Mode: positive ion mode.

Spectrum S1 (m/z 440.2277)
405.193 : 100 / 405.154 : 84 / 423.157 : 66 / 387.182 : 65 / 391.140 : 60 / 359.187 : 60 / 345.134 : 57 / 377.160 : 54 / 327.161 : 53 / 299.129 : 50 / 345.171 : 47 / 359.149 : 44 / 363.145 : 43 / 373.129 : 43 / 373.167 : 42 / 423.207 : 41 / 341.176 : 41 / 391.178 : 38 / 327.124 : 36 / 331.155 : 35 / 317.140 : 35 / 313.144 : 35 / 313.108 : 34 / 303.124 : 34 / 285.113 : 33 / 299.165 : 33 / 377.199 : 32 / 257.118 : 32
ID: Likely formula C22H30O8 ([M+NH4]+, ion C22H34NO8+). tR 410 s.

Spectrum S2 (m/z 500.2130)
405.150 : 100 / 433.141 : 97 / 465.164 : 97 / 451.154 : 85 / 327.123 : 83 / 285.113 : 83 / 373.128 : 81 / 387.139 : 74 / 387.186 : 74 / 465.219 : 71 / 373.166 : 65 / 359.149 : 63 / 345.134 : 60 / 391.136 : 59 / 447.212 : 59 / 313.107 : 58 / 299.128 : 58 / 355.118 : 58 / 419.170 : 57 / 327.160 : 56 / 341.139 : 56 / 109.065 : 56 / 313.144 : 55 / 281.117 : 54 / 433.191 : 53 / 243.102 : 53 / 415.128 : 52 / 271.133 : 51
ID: Composition C23H34NO11+; not identified further. This scan alone may not settle the call. tR 410 s.

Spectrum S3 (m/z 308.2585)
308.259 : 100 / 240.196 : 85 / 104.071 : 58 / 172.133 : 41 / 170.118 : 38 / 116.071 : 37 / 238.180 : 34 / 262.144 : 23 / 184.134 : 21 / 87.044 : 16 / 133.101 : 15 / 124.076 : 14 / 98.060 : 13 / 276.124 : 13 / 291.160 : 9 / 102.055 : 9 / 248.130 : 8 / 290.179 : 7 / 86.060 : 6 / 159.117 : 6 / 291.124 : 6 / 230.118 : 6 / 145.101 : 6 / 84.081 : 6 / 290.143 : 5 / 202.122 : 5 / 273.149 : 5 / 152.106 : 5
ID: Best ion formula, uncertain: C19H34NO2+. tR 410 s.
Peak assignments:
- 84.081 C5H10N+
- 86.060 C4H8NO+
- 87.044 C4H7O2+
- 98.060 C5H8NO+
- 102.055 C4H8NO2+
- 104.071 C4H10NO2+
- 116.071 C5H10NO2+
- 124.076 C7H10NO+
- 133.101 C10H13+
- 145.101 C11H13+
- 152.106 C9H14NO+
- 159.117 C12H15+
- 170.118 C9H16NO2+
- 172.133 C9H18NO2+
- 184.134 C10H18NO2+
- 238.180 C14H24NO2+
- 240.196 C14H26NO2+
- 308.259 C19H34NO2+ (precursor)

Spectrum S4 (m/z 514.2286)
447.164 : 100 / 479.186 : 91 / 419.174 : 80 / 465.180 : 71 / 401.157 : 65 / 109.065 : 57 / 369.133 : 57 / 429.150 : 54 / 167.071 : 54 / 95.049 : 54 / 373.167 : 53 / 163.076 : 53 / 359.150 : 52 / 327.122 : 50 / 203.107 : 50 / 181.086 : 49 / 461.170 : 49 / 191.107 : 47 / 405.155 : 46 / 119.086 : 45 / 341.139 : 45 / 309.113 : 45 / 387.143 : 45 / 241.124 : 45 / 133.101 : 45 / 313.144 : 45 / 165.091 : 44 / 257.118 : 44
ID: Likely formula C24H32O11 ([M+NH4]+, ion C24H36NO11+). tR 419 s.
Peak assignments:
- 95.049 C6H7O+
- 109.065 C7H9O+
- 119.086 C9H11+
- 133.101 C10H13+
- 163.076 C10H11O2+
- 165.091 C10H13O2+
- 167.071 C9H11O3+
- 181.086 C10H13O3+
- 191.107 C12H15O2+
- 203.107 C13H15O2+
- 257.118 C16H17O3+
- 369.133 C21H21O6+
- 387.143 C21H23O7+
- 405.155 C21H25O8+

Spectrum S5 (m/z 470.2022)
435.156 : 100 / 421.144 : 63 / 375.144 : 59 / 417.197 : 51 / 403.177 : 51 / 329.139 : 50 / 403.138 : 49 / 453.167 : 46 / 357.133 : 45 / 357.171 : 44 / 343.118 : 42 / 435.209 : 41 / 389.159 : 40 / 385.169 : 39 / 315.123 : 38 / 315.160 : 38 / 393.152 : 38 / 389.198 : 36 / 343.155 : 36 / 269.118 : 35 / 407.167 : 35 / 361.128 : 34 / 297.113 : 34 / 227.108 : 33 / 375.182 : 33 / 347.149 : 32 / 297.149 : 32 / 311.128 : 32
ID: Likely formula C22H28O10 ([M+NH4]+, ion C22H32NO10+). tR 419 s.
Peak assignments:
- 227.108 C15H15O2+
- 297.149 C19H21O3+
- 311.128 C19H19O4+
- 315.160 C19H23O4+
- 329.139 C19H21O5+
- 343.118 C19H19O6+
- 343.155 C20H23O5+
- 347.149 C19H23O6+
- 357.133 C20H21O6+
- 357.171 C21H25O5+
- 361.128 C19H21O7+
- 375.144 C20H23O7+
- 389.159 C21H25O7+
- 403.138 C21H23O8+

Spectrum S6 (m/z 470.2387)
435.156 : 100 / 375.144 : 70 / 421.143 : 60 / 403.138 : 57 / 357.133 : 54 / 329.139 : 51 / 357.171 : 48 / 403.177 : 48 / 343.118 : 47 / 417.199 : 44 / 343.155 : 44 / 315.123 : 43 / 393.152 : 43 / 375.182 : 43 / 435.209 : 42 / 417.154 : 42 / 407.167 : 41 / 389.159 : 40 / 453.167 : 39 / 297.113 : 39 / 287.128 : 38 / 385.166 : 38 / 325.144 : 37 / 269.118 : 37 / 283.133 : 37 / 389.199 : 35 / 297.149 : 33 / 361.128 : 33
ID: Composition C23H36NO9+; not identified further. tR 420 s.

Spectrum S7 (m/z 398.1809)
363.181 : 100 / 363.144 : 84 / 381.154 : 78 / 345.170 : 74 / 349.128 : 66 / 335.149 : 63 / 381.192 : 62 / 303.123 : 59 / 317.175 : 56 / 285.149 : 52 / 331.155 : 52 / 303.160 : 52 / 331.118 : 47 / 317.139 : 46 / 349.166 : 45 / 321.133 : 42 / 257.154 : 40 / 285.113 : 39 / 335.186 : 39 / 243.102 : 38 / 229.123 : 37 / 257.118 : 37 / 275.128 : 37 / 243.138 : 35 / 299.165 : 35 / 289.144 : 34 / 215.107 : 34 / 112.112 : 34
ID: Composition C19H28NO8+; not identified further. tR 421 s.
Peak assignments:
- 215.107 C14H15O2+
- 229.123 C15H17O2+
- 243.138 C16H19O2+
- 257.118 C16H17O3+
- 257.154 C17H21O2+
- 275.128 C16H19O4+
- 285.113 C17H17O4+
- 285.149 C18H21O3+
- 289.144 C17H21O4+
- 303.123 C17H19O5+
- 303.160 C18H23O4+
- 317.139 C18H21O5+
- 321.133 C17H21O6+
- 331.118 C18H19O6+
- 335.149 C18H23O6+
- 349.128 C18H21O7+
- 363.144 C19H23O7+
- 381.154 C19H25O8+

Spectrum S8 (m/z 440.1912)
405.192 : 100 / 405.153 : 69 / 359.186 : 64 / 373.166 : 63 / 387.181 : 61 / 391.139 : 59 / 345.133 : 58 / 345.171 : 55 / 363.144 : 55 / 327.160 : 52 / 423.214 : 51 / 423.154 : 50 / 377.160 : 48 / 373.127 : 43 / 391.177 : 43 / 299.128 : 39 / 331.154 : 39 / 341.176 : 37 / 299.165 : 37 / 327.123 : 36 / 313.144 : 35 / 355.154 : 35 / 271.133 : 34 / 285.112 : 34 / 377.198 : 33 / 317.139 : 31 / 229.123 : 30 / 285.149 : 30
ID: Likely formula C21H26O9 ([M+NH4]+, ion C21H30NO9+). tR 422 s.
Peak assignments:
- 229.123 C15H17O2+
- 271.133 C17H19O3+
- 285.149 C18H21O3+
- 299.128 C18H19O4+
- 299.165 C19H23O3+
- 313.144 C19H21O4+
- 317.139 C18H21O5+
- 327.123 C19H19O5+
- 327.160 C20H23O4+
- 331.154 C19H23O5+
- 345.133 C19H21O6+
- 345.171 C20H25O5+
- 363.144 C19H23O7+
- 377.160 C20H25O7+
- 391.139 C20H23O8+

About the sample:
Source given for the study: environmental samples
Instrument: Q Exactive
Preparation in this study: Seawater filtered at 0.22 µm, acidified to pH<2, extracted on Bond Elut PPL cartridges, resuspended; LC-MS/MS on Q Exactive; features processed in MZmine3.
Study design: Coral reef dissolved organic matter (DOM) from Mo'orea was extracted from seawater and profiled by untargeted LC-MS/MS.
Material: seawater DOM (PPL extract)
Setting: coral reef, Mo'orea
Method: Q Exactive LC-MS/MS, PPL extract
Dataset: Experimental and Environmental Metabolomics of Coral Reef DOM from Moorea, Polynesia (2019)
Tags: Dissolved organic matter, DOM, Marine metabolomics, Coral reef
